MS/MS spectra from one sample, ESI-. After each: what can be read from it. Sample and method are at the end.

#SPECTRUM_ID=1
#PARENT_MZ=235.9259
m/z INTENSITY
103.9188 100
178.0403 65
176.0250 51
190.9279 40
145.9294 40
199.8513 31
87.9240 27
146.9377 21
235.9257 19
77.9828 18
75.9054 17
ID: Reads as inorganic or metal-containing ion. RT 93 s. Energy setting: 21.5.

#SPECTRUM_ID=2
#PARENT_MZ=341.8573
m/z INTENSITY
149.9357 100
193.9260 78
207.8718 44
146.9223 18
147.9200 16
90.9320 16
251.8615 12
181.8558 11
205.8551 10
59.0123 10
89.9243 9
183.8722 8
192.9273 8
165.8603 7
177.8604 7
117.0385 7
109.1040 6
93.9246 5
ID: Reads as inorganic or metal-containing ion. RT 95 s. Energy setting: 21.5.

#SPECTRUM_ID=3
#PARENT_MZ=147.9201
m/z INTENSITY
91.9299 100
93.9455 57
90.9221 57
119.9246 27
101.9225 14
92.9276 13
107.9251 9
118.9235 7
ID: Reads as inorganic or metal-containing ion. RT 91 s. Energy setting: 21.5.

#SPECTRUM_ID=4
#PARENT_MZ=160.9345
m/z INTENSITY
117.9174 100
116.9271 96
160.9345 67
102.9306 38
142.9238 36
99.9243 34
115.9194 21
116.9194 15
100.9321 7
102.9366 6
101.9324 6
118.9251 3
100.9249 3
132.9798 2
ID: Reads as inorganic or metal-containing ion. The spectrum may be mixed. RT 90 s. Energy setting: 21.5.

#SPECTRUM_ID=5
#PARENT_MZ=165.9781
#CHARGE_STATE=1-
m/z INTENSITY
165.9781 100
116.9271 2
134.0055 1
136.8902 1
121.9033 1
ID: Reads as inorganic or metal-containing ion. RT 91 s. Energy setting: 21.5.

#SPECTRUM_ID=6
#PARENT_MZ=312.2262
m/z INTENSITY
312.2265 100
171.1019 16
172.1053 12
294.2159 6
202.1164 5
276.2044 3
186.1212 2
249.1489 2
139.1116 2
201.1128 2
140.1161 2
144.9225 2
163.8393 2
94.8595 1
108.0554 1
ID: Ion formula C18H31O4-; adduct and structure open. The selected precursor is its M+1 isotope peak. RT 93 s. Energy setting: 21.5.

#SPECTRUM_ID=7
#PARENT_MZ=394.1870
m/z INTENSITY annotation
334.1662 100 C18H24NO5-
394.1863 5 precursor
112.0026 4
294.1717 4
99.0073 2
ID: Ion formula probably C20H28NO7-. RT 90 s. Energy setting: 21.5.

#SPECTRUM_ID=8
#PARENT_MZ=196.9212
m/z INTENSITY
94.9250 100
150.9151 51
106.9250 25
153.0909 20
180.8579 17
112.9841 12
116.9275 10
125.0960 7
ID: Reads as inorganic or metal-containing ion. RT 90 s. Energy setting: 21.5.

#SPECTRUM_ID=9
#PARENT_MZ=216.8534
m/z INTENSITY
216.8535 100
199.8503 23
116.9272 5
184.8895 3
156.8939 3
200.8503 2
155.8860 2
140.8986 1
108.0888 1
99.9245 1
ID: Reads as inorganic or metal-containing ion. RT 94 s. Energy setting: 21.5.

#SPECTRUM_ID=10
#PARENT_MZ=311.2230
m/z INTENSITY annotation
311.2227 100 precursor
171.1017 24 C9H15O3-
293.2125 9 C18H29O3-
201.1126 6 C10H17O4-
139.1117 3
275.2019 3 C18H27O2-
69.9438 2
185.1175 2 C10H17O3-
183.1015 1
69.9397 1
155.1067 1
183.0123 1
ID: C18H31O4-; most likely C18H32O4 as [M-H]-. No structure assigned. This scan alone may not settle the call. RT 93 s. Energy setting: 21.5.

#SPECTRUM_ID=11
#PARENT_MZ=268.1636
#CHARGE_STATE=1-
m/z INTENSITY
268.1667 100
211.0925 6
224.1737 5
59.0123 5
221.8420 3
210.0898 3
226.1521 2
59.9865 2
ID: Ion formula C15H23O4-; adduct and structure open. The selected precursor is its M+1 isotope peak. RT 93 s. Energy setting: 21.5.

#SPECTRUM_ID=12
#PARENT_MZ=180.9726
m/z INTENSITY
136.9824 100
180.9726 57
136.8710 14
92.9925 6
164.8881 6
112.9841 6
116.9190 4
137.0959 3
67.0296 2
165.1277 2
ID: Reads as inorganic or metal-containing ion. RT 94 s. Energy setting: 21.5.

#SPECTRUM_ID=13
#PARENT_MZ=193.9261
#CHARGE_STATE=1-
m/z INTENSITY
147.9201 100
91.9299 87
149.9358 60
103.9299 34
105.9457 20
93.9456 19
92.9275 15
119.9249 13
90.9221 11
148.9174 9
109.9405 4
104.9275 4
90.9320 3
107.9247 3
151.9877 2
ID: Reads as inorganic or metal-containing ion. RT 91 s. Energy setting: 21.5.

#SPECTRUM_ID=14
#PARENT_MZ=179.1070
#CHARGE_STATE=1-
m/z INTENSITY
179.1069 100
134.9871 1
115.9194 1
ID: Reads as inorganic or metal-containing ion. This scan alone may not settle the call. RT 93 s. Energy setting: 21.5.

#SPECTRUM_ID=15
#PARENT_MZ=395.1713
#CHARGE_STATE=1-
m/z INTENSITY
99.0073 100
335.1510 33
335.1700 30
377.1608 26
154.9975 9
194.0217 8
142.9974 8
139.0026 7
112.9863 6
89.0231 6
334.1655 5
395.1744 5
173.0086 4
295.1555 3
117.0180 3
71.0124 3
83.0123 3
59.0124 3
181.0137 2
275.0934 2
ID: Ion formula probably C20H27O8-. RT 90 s. Energy setting: 21.5.

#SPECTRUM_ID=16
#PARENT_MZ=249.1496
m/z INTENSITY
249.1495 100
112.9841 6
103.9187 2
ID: Ion formula probably C15H21O3-. This scan alone may not settle the call. RT 92 s. Energy setting: 21.5.

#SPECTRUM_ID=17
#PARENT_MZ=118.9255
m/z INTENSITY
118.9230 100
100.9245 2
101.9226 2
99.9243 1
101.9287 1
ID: Reads as inorganic or metal-containing ion. RT 91 s. Energy setting: 21.5.

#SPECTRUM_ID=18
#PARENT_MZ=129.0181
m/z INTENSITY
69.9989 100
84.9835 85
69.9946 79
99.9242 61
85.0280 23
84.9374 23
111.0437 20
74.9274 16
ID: Reads as inorganic or metal-containing ion. This scan alone may not settle the call. The spectrum may be mixed. RT 92 s. Energy setting: 21.5.

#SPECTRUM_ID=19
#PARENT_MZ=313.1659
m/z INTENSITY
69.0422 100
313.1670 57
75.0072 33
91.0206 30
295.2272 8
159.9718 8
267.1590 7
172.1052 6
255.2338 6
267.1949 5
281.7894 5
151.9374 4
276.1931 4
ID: Ion formula probably C16H25O6-. The spectrum may be mixed. RT 94 s. Energy setting: 21.5.

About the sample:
Organism or sample type: Solanum lycopersicum
Acquired on: Thermo Q Exactive Plus Orbitrap
Strain: Moneymaker
Treatment: hypoxia (48 h waterlogging)
Method: C30 reversed phase, negative mode
Extract: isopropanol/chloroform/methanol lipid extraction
Material: roots
This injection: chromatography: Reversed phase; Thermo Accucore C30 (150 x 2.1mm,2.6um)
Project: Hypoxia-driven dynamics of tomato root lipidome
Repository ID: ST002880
